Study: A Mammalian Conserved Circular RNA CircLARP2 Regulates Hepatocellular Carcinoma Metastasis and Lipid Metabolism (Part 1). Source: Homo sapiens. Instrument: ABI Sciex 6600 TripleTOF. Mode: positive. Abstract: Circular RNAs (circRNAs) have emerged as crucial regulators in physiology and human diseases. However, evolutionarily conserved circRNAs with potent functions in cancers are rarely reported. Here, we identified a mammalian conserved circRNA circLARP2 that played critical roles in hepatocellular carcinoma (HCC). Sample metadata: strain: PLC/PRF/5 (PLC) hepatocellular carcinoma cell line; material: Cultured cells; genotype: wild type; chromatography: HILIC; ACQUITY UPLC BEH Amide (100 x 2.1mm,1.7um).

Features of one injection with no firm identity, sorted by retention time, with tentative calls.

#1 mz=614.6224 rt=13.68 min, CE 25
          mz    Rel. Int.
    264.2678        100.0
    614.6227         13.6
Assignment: Likely the lipid Cer 42:1;O2 (C42H83NO3, [M+H-2H2O]+). Confidence 0.88.
Peak assignments: 264.2678 C18H34N+; 614.6227 precursor

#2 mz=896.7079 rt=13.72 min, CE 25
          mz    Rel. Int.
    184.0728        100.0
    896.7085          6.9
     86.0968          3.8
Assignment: Likely the lipid PC 44:3 (C52H98NO8P, [M+H]+). Confidence 0.87.
Peak assignments: 184.0728 C5H15NO4P+; 896.7085 precursor

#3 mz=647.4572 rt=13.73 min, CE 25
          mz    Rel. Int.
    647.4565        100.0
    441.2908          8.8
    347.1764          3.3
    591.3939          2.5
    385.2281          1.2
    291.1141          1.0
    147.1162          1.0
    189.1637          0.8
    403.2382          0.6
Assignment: Tentatively Irgafos 168, CC(C)(C)c1ccc(OP(Oc2ccc(C(C)(C)C)cc2C(C)(C)C)Oc2ccc(C(C)(C)C)cc2C(C)(C)C)c(C(C)(C)C)c1 or a related isomer (C42H63O3P, [M+H]+). Class: Benzene and substituted derivatives. Confidence 0.54.
Chance of each structure for C42H63O3P [M+H]+: 0.31 Irgafos 168, CC(C)(C)c1ccc(OP(Oc2ccc(C(C)(C)C)cc2C(C)(C)C)Oc2ccc(C(C)(C)C)cc2C(C)(C)C)c(C(C)(C)C)c1; 0.07 tris(3,5-ditert-butylphenyl) phosphite, CC(C)(C)c1cc(OP(Oc2cc(C(C)(C)C)cc(C(C)(C)C)c2)Oc2cc(C(C)(C)C)cc(C(C)(C)C)c2)cc(C(C)(C)C)c1; 0.62 something else
Peak assignments: 147.1162 C11H15+; 189.1637 C14H21+; 291.1141 C16H20O3P+; 347.1764 C20H28O3P+; 647.4565 precursor

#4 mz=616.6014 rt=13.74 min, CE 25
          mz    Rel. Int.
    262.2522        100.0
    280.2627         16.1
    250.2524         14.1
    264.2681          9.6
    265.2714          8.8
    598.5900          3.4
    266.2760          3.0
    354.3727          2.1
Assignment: A weak lead: Cer 41:2;O2, C41H79NO3, [M+H-H2O]+. Confidence 0.57.
Peak assignments: 250.2524 C17H32N+; 262.2522 C18H32N+; 264.2681 C18H34N+; 280.2627 C18H34NO+

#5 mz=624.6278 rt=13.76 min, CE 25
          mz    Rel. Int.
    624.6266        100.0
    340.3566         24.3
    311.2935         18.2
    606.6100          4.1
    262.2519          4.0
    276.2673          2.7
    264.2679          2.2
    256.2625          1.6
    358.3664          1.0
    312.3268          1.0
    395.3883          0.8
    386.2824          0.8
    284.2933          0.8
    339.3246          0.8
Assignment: Ion C40H82NO3+, likely [M+H]+ of C40H81NO3; structure open.

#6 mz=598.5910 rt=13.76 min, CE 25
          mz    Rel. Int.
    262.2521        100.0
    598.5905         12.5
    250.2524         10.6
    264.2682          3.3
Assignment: Ion C41H76NO+, likely [M+H-2H2O]+ of C41H79NO3; structure open. A better scan would help confirm this. Confidence 0.86.
Peak assignments: 250.2524 C17H32N+; 262.2521 C18H32N+; 598.5905 precursor

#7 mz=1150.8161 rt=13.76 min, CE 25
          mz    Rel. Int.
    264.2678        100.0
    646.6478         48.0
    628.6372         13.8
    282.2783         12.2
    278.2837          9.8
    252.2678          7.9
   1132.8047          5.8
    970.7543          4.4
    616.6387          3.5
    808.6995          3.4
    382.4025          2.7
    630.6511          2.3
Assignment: Ion C61H116NO18+, likely [M+H]+ of C61H115NO18; structure open. Class: Sphingolipids. Confidence 0.92.
Chance of each structure for C61H115NO18 [M+H]+: 0.15 CCCCCCCCCCCCCC=CC(O)C(COC1OC(CO)C(OC2OC(CO)C(OC3OC(CO)C(O)C(O)C3O)C(O)C2O)C(O)C1O)NC(=O)CCCCCCCCCCCCCCCCCCCCCCCC; 0.11 CCCCCCCCCCCCCCCCCCCCCCCC(=O)NC(COC1OC(COC2OC(COC3OC(CO)C(O)C(O)C3O)C(O)C(O)C2O)C(O)C(O)C1O)C(O)C=CCCCCCCCCCCCC(C)C; 0.74 something else
Peak assignments: 252.2678 C17H34N+; 264.2678 C18H34N+; 278.2837 C19H36N+; 282.2783 C18H36NO+; 970.7543 C55H104NO12+

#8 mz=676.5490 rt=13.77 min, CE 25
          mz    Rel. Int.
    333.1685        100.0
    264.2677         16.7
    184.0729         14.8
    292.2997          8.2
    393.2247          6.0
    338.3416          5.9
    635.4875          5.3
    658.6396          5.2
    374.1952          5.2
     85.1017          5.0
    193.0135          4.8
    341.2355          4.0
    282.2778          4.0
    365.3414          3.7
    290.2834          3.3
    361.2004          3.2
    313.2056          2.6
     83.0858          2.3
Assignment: Ion C41H74NO6+, likely [M+NH4]+ of C41H70O6; structure open.

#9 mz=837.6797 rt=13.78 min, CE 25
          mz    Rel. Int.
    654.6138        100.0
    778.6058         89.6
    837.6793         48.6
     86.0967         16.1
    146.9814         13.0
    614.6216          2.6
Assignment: The ion is C47H95N2NaO6P+.

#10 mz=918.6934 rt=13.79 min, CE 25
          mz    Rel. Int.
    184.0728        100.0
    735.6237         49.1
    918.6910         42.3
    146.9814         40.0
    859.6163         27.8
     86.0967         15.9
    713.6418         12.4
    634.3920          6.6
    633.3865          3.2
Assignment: The ion is C54H97NO8P+. A better scan would help confirm this.

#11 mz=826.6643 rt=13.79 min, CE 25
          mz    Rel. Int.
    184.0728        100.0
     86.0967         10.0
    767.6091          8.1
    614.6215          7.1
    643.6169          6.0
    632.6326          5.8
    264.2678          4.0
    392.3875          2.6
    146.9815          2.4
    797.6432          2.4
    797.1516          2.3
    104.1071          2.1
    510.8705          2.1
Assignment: Ion C48H93NO7P+, likely [M+H]+ of C48H92NO7P; structure open. Class: Glycerophospholipids. Confidence 0.86.
Peak assignments: 86.0967 C5H12N+; 184.0728 C5H15NO4P+; 632.6326 C42H82NO2+

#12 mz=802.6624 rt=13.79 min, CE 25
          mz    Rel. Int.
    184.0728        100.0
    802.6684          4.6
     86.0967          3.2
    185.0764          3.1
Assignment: Likely the lipid PC O-38:1 (C46H92NO7P, [M+H]+). Confidence 0.89.
Peak assignments: 184.0728 C5H15NO4P+; 802.6684 precursor

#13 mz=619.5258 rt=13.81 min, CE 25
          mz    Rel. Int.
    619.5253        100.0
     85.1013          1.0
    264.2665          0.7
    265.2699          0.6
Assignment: The ion is C37H72NaO5+. This ion alone may not settle the call.

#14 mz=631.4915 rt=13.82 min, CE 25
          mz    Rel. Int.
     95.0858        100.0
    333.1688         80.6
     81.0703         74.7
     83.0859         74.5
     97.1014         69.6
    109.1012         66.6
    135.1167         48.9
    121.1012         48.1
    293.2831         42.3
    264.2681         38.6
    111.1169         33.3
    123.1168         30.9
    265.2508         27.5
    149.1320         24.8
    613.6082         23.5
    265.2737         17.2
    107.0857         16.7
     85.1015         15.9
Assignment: Tentatively tris-decyl benzene-1,2,4-tricarboxylate, CCCCCCCCCCOC(=O)c1ccc(C(=O)OCCCCCCCCCC)c(C(=O)OCCCCCCCCCC)c1 or a related isomer (C39H66O6, [M+H]+). A better scan would help confirm this. Confidence 0.51.
Chance of each structure for C39H66O6 [M+H]+: 0.21 tris-decyl benzene-1,2,4-tricarboxylate, CCCCCCCCCCOC(=O)c1ccc(C(=O)OCCCCCCCCCC)c(C(=O)OCCCCCCCCCC)c1; 0.15 tris(8-methylnonyl) benzene-1,2,4-tricarboxylate, CC(C)CCCCCCCOC(=O)c1ccc(C(=O)OCCCCCCCC(C)C)c(C(=O)OCCCCCCCC(C)C)c1; 0.04 tris(8-methylnonyl) benzene-1,2,3-tricarboxylate, CC(C)CCCCCCCOC(=O)c1cccc(C(=O)OCCCCCCCC(C)C)c1C(=O)OCCCCCCCC(C)C; 0.03 tris-decyl benzene-1,2,3-tricarboxylate, CCCCCCCCCCOC(=O)c1cccc(C(=O)OCCCCCCCCCC)c1C(=O)OCCCCCCCCCC; 0.03 CC(C)CCC(COC(=O)c1ccc(C(=O)OCC(CCC(C)C)C(C)C)c(C(=O)OCC(CCC(C)C)C(C)C)c1)C(C)C; 0.54 something else
Peak assignments: 81.0703 C6H9+; 83.0859 C6H11+; 85.1015 C6H13+; 95.0858 C7H11+; 97.1014 C7H13+; 107.0857 C8H11+; 109.1012 C8H13+; 111.1169 C8H15+; 121.1012 C9H13+; 123.1168 C9H15+; 135.1167 C10H15+; 149.1320 C11H17+; 293.2831 C20H37O+; 333.1688 C19H25O5+

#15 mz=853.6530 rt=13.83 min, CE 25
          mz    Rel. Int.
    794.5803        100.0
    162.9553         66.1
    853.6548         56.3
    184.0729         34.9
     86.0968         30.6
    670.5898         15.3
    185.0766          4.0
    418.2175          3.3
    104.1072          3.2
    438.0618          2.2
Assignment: Likely the lipid SM 42:1;O2 (C47H95N2O6P, [M+K]+). This ion alone may not settle the call. Confidence 0.82.
Peak assignments: 86.0968 C5H12N+; 162.9553 C2H5KO4P+; 794.5803 C44H86KNO6P+; 853.6548 precursor

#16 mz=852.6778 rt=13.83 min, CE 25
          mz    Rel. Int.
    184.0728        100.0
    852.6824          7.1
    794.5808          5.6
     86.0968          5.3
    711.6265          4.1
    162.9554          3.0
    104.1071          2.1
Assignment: Ion C50H95NO7P+, likely [M+H]+ of C50H94NO7P; structure open. Class: Glycerophospholipids. Confidence 0.87.
Peak assignments: 86.0968 C5H12N+; 184.0728 C5H15NO4P+; 711.6265 C47H83O4+; 852.6824 precursor

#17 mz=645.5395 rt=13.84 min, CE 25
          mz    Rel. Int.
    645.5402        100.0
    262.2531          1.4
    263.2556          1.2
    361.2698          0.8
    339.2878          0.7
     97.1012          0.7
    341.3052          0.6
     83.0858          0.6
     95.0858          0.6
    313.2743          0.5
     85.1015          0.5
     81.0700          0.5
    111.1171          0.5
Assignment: The ion is C39H74NaO5+. Class: Glycerolipids. A better scan would help confirm this. Confidence 0.94.
Peak assignments: 81.0700 C6H9+; 83.0858 C6H11+; 85.1015 C6H13+; 95.0858 C7H11+; 97.1012 C7H13+; 111.1171 C8H15+; 313.2743 C19H37O3+; 339.2878 C19H40NaO3+; 341.3052 C21H41O3+; 645.5402 precursor

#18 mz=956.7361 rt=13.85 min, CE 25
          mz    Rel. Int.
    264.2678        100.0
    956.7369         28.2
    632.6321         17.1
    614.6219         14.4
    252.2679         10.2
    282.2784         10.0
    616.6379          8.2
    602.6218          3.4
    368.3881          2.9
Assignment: A weak lead: Hex2Cer 42:1;O2, C54H103NO13, [M+H-H2O]+. Confidence 0.67.
Peak assignments: 252.2679 C17H34N+; 264.2678 C18H34N+; 282.2784 C18H36NO+; 614.6219 C42H80NO+; 616.6379 C42H82NO+; 956.7369 precursor

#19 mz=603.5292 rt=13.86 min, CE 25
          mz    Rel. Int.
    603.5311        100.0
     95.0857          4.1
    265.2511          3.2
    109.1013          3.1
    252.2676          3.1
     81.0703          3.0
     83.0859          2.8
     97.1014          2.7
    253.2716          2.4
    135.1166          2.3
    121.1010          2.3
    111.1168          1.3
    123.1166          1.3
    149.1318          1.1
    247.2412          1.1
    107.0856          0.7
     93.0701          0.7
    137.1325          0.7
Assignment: Small ions: 137.1325 C10H17+, 135.1166 C10H15+, 123.1166 C9H15+, 121.1010 C9H13+, 111.1168 C8H15+, 109.1013 C8H13+, 107.0856 C8H11+, 97.1014 C7H13+, 95.0857 C7H11+, 93.0701 C7H9+, 83.0859 C6H11+, 81.0703 C6H9+. No confident formula. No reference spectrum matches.

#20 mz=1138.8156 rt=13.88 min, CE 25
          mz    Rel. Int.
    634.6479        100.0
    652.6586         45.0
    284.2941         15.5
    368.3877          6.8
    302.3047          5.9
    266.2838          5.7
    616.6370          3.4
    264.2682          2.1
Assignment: Tentatively iGb3Cer d18:0/24:0, CCCCCCCCCCCCCCCCCCCCCCCC(=O)NC(COC1OC(CO)C(OC2OC(CO)C(O)C(OC3OC(CO)C(O)C(O)C3O)C2O)C(O)C1O)C(O)CCCCCCCCCCCCCCC or a related isomer (C60H115NO18, [M+H]+). Class: Sphingolipids. Confidence 0.53.
Chance of each structure for C60H115NO18 [M+H]+: 0.17 Gb3Cer d18:0/24:0, CCCCCCCCCCCCCCCCCCCCCCCC(=O)NC(COC1OC(CO)C(OC2OC(CO)C(OC3OC(CO)C(O)C(O)C3O)C(O)C2O)C(O)C1O)C(O)CCCCCCCCCCCCCCC; 0.14 iGb3Cer d18:0/24:0, CCCCCCCCCCCCCCCCCCCCCCCC(=O)NC(COC1OC(CO)C(OC2OC(CO)C(O)C(OC3OC(CO)C(O)C(O)C3O)C2O)C(O)C1O)C(O)CCCCCCCCCCCCCCC; 0.69 something else
Peak assignments: 266.2838 C18H36N+; 284.2941 C18H38NO+; 302.3047 C18H40NO2+; 368.3877 C24H50NO+; 634.6479 C42H84NO2+; 652.6586 C42H86NO3+

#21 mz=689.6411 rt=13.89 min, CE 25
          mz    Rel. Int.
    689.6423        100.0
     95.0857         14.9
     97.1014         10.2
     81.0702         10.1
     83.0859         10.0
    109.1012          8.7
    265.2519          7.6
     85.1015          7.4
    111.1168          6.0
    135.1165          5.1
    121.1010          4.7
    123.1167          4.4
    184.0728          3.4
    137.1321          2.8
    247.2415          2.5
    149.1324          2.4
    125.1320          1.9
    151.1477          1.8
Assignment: Ion C45H85O4+, likely [M+H-H2O]+ of C45H86O5; structure open. Confidence 0.88.
Peak assignments: 81.0702 C6H9+; 83.0859 C6H11+; 85.1015 C6H13+; 95.0857 C7H11+; 97.1014 C7H13+; 109.1012 C8H13+; 111.1168 C8H15+; 121.1010 C9H13+; 123.1167 C9H15+; 125.1320 C9H17+; 135.1165 C10H15+; 137.1321 C10H17+; 149.1324 C11H17+; 151.1477 C11H19+; 184.0728 C9H12O4+•; 247.2415 C18H31+; 265.2519 C18H33O+; 689.6423 precursor

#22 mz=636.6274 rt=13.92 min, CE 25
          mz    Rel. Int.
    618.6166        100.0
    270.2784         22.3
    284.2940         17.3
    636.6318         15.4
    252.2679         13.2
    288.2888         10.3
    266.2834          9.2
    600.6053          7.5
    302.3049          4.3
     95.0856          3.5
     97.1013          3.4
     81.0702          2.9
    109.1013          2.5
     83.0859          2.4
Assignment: A weak lead: Cer 41:1;O2, C41H81NO3, [M+H]+. Confidence 0.54.
Peak assignments: 252.2679 C17H34N+; 266.2834 C18H36N+; 270.2784 C17H36NO+; 284.2940 C18H38NO+; 302.3049 C18H40NO2+; 618.6166 C41H80NO2+; 636.6318 precursor

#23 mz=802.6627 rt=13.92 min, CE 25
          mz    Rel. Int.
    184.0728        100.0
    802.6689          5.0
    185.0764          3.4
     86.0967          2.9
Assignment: Likely the lipid PC O-38:1 (C46H92NO7P, [M+H]+). Confidence 0.89.
Peak assignments: 184.0728 C5H15NO4P+; 802.6689 precursor

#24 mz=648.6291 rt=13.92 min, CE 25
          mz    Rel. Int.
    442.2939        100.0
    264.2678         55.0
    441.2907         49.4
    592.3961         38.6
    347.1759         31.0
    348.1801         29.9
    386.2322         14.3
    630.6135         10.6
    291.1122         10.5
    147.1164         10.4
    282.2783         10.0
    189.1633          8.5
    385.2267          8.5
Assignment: The ion is C42H82NO3+. The spectrum may be mixed.

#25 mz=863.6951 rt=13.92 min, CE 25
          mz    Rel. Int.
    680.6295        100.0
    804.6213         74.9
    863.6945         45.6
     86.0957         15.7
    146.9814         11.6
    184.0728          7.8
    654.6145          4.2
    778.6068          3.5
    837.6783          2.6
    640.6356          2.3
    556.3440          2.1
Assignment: The ion is C49H97N2NaO6P+.
